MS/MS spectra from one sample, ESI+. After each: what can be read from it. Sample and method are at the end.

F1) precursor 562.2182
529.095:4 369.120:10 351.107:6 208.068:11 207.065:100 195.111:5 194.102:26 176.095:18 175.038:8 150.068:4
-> Tentative composition C24H36NO14+. (p = 0.73). tR 4.5 min.

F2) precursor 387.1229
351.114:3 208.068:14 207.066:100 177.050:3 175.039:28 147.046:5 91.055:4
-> [M+H]+ of C17H22O10; probably Sinapoylhexoside, COc1cc(C=CC(=O)OC2OC(CO)C(O)C(O)C2O)cc(OC)c1O or a near isomer. Likely class: Cinnamic acids and derivatives. (p = 0.77). tR 4.7 min.
Possible structures for C17H22O10 [M+H]+ (probability): COc1cc(C=CC(=O)OCC2OC(O)C(O)C(O)C2O)cc(OC)c1O 0.11; Sinapoylhexoside, COc1cc(C=CC(=O)OC2OC(CO)C(O)C(O)C2O)cc(OC)c1O 0.10; other 0.79

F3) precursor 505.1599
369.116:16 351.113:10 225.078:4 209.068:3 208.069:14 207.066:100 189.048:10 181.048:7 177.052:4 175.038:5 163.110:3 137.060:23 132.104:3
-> Likely formula C21H28O14 ([M+H]+, ion C21H29O14+). (p = 0.90). tR 6.8 min.
Possible structures for C21H28O14 [M+H]+ (probability): COc1cc(C=CC(=O)OCC2OC(OCC(O)C(O)C(=O)O)C(O)C(O)C2O)cc(OC)c1O (in silico) 0.18; other 0.82

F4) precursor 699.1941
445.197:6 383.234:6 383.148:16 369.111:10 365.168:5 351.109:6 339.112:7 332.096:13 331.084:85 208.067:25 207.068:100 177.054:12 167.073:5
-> Tentative composition C34H35O16+. Likely class: Flavonoids. (p = 0.90). tR 8.2 min.

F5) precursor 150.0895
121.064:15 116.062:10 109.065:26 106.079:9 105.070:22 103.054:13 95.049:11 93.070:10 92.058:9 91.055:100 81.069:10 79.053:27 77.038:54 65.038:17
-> Tentative composition C9H12NO+. (p = 0.69). tR 10.9 min.

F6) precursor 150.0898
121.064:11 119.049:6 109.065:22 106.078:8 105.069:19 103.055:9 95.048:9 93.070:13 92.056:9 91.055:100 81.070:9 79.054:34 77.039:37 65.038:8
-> Mass differences fit CH3NO to 105.069. Tentative composition C9H12NO+. (p = 0.69). tR 11.5 min.

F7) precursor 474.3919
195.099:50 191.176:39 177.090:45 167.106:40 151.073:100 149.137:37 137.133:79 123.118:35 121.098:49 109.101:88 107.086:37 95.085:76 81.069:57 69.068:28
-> Tentative composition C30H52NO3+. (p = 0.84). tR 22.1 min.

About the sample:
Source: Eremophila campanulata
MS platform: micrOTOF-Q II
Preparation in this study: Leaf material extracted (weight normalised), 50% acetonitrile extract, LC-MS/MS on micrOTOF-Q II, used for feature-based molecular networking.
Material: leaf extract
Setting: eremean
Phylogenetic clade: h10
Study: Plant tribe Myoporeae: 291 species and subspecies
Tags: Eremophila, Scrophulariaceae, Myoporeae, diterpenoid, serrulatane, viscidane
